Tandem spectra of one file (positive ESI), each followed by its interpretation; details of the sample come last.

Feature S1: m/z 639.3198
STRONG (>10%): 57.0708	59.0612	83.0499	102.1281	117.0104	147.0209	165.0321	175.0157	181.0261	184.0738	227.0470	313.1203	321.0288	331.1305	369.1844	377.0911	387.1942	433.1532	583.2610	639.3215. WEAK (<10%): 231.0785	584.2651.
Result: Losses from the precursor: C4H8 to 583.2610. By mass alone: 102.1281 C6H16N+, 83.0499 C5H7O+, 59.0612 C2H7N2+, 57.0708 C4H9+. Observed at 2.2 min.

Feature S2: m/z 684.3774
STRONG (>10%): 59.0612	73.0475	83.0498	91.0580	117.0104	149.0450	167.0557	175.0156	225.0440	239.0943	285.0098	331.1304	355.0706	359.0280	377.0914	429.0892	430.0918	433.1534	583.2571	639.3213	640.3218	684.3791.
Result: Losses from the precursor: C2H7N to 639.3213. By mass alone: 83.0498 C5H7O+, 59.0612 C2H7N2+. Observed at 2.2 min.

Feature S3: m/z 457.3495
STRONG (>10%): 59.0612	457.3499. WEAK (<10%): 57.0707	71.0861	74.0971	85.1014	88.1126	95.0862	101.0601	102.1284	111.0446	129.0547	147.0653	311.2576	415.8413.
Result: Ion formula C24H50NaO6+; adduct and structure open. This ion alone may not settle the call. Observed at 2.2 min.

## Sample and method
Sample origin: Homo sapiens
Material: plasma
Extract: chloroform/methanol (2:1)
Project: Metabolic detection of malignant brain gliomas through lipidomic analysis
